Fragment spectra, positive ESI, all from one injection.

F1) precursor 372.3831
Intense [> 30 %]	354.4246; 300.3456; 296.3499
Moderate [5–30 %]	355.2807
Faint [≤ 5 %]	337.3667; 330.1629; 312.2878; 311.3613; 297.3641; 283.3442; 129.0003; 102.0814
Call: The ion is C23H50NO2+. A better scan would help confirm this. Retention time: 1739 s.

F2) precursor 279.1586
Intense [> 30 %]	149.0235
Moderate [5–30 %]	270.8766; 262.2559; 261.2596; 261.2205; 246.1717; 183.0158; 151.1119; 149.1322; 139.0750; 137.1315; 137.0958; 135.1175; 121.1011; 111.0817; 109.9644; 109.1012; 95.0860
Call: Ion C16H23O4+, likely [M+H]+ of C16H22O4; structure open. Retention time: 1768 s.
Annotated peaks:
- 151.1119 = C10H15O+ (loss of C6H8O3)
- 149.1322 = C11H17+ (loss of C5H6O4)
- 149.0235 = C8H5O3+ (loss of C8H18O)
- 139.0750 = C8H11O2+ (loss of C8H12O2)
- 137.0958 = C9H13O+ (loss of C7H10O3)
- 135.1175 = C10H15+ (loss of C6H8O4)
- 121.1011 = C9H13+ (loss of C7H10O4)
- 109.1012 = C8H13+ (loss of C8H10O4)
- 95.0860 = C7H11+ (loss of C9H12O4)

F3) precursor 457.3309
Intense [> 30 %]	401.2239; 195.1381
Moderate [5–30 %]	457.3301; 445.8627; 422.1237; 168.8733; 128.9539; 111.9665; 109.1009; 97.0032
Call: Tentative composition C29H45O4+. A better scan would help confirm this. Retention time: 1770 s.
Annotated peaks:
- 457.3301 = C29H45O4+ (precursor)
- 195.1381 = C12H19O2+
- 109.1009 = C8H13+

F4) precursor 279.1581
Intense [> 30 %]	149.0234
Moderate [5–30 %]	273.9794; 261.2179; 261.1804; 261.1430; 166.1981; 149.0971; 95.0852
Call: Ion C16H23O4+, likely [M+H]+ of C16H22O4; structure open. Class: Benzene and substituted derivatives. Retention time: 1841 s.
Possible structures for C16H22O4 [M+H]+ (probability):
- Dibutyl phthalate, CCCCOC(=O)c1ccccc1C(=O)OCCCC 0.30
- Diisobutyl phthalate, CC(C)COC(=O)c1ccccc1C(=O)OCC(C)C 0.07
- MEHP, CCCCC(CC)COC(=O)c1ccccc1C(=O)O 0.05
- none of these 0.58
Annotated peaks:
- 149.0971 = C10H13O+ (loss of C6H10O3)
- 149.0234 = C8H5O3+ (loss of C8H18O)
- 95.0852 = C7H11+ (loss of C9H12O4)

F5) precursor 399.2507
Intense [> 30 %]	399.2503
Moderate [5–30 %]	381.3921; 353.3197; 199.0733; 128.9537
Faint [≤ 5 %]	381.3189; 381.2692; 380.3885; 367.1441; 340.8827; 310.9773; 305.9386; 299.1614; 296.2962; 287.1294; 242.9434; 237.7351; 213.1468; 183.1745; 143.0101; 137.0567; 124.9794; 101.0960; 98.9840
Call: Tentatively Tri(butoxyethyl)phosphate, CCCCOCCOP(=O)(OCCOCCCC)OCCOCCCC or a related isomer (C18H39O7P, [M+H]+). Retention time: 1736 s.

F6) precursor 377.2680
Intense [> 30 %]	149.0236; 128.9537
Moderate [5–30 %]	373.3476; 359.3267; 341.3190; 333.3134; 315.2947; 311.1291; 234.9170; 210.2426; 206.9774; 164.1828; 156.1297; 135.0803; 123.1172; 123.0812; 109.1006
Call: Low-mass fragments fit 123.1172 C9H15+, 123.0812 C8H11O+, 109.1006 C8H13+. Retention time: 1724 s.

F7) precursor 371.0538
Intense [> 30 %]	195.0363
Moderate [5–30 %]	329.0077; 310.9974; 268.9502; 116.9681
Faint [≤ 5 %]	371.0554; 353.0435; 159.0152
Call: Likely metal adduct ion. Retention time: 1741 s.

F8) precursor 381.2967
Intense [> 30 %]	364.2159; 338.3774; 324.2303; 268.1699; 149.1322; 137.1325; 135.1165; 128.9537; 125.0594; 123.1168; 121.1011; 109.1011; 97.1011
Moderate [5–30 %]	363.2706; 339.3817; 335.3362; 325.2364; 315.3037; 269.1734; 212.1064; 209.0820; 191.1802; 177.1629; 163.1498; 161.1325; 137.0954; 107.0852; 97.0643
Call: Low-mass fragments fit 161.1325 C12H17+, 149.1322 C11H17+, 137.1325 C10H17+, 135.1165 C10H15+, 123.1168 C9H15+, 121.1011 C9H13+, 109.1011 C8H13+, 107.0852 C8H11+, 97.1011 C7H13+. Retention time: 1778 s.

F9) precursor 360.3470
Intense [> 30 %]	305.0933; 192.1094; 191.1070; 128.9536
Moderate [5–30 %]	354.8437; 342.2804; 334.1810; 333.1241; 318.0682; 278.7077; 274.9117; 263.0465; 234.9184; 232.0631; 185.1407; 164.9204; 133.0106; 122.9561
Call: Tentative composition C21H46NO3+. A better scan would help confirm this. Retention time: 1760 s.

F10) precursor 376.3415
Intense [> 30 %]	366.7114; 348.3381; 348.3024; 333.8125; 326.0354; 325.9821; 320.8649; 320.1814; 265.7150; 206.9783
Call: Tentative composition C21H46NO4+. A better scan would help confirm this. Retention time: 1832 s.

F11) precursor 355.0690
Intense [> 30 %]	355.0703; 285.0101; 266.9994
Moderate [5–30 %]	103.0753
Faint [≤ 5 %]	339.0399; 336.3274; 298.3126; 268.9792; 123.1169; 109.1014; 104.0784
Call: Likely siloxane background ion. Retention time: 1821 s.

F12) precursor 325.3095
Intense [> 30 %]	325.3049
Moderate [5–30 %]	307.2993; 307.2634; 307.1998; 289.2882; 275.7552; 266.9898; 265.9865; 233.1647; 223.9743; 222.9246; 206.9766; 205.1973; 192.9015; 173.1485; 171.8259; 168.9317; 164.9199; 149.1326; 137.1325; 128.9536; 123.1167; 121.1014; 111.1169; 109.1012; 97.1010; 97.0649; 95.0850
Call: Tentative composition C21H41O2+. Retention time: 1793 s.
Annotated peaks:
- 307.2993 = C21H39O+ (loss of H2O)
- 289.2882 = C21H37+ (loss of 2 H2O)
- 149.1326 = C11H17+ (loss of C10H24O2)
- 137.1325 = C10H17+ (loss of C11H24O2)
- 123.1167 = C9H15+
- 121.1014 = C9H13+
- 111.1169 = C8H15+
- 109.1012 = C8H13+
- 97.1010 = C7H13+
- 97.0649 = C6H9O+
- 95.0850 = C7H11+

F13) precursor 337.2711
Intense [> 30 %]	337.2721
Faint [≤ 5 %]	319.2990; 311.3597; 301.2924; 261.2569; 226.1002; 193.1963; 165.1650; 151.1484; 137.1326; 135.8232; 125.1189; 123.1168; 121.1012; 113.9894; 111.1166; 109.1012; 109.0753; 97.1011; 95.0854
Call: Tentative composition C19H38NaO3+. This ion alone may not settle the call. Retention time: 1723 s.
Annotated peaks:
- 337.2721 = C19H38NaO3+ (precursor)
- 193.1963 = C14H25+ (loss of C5H13NaO3)
- 151.1484 = C11H19+ (loss of C8H19NaO3)
- 137.1326 = C10H17+
- 123.1168 = C9H15+
- 121.1012 = C9H13+
- 111.1166 = C8H15+
- 109.1012 = C8H13+
- 97.1011 = C7H13+
- 95.0854 = C7H11+

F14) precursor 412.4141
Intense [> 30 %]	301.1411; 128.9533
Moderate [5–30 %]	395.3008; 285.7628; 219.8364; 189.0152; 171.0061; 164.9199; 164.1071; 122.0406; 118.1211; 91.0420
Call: Tentative composition C26H54NO2+. A better scan would help confirm this. Some main peaks are unassigned, so the spectrum may be mixed. Retention time: 1786 s.

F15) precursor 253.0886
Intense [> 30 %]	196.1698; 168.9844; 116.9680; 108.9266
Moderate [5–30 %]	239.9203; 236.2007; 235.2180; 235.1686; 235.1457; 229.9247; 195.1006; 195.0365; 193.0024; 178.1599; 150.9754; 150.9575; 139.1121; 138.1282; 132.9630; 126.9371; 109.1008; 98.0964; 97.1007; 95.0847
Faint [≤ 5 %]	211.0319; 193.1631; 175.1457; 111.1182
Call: Low-mass fragments fit 139.1121 C9H15O+, 109.1008 C8H13+, 97.1007 C7H13+, 95.0847 C7H11+. Retention time: 1838 s.

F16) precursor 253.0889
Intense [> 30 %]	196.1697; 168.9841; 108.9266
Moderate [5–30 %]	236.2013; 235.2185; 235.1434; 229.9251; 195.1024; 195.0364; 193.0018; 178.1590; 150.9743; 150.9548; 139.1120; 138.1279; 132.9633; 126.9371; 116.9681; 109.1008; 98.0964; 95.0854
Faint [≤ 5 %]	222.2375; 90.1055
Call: Low-mass fragments fit 139.1120 C9H15O+, 109.1008 C8H13+, 95.0854 C7H11+. Retention time: 1774 s.

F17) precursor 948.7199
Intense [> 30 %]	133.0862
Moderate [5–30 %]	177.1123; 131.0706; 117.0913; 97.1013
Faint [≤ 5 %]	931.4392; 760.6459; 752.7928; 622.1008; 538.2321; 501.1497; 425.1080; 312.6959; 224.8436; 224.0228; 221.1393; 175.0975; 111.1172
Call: Tentatively CCCCCCCCCCCCCCCCCCOCCOCCOCCOCCOCCOCCOCCOCCOCCOCCOCCOCCOCCOCCOCCO or a related isomer (C48H98O16, [M+NH4]+). Retention time: 1772 s.
Possible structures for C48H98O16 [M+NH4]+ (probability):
- CCCCCCCCCCCCCCCCCCOCCOCCOCCOCCOCCOCCOCCOCCOCCOCCOCCOCCOCCOCCOCCO 0.61
- none of these 0.39
Annotated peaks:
- 177.1123 = C8H17O4+
- 133.0862 = C6H13O3+
- 131.0706 = C6H11O3+
- 117.0913 = C6H13O2+
- 97.1013 = C7H13+

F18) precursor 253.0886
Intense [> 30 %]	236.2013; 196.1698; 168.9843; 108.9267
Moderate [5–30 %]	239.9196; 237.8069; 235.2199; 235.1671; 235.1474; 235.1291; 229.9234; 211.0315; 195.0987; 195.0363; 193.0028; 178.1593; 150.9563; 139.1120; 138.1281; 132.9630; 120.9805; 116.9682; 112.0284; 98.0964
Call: Low-mass fragments fit 139.1120 C9H15O+. Retention time: 1711 s.

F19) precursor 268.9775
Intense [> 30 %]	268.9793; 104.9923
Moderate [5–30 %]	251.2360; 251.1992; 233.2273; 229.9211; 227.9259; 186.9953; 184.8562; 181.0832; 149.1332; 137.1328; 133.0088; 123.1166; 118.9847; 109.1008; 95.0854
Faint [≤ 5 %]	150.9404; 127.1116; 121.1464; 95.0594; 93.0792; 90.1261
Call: No confident match or formula. Retention time: 1843 s.

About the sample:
Organism or sample type: Homo sapiens
Instrument: LTQ Orbitrap Velos
Sample: treatment: mock infection; time: 0 hours; material: Calu-3 2B4 cells; method: lipidomics, positive mode
Project: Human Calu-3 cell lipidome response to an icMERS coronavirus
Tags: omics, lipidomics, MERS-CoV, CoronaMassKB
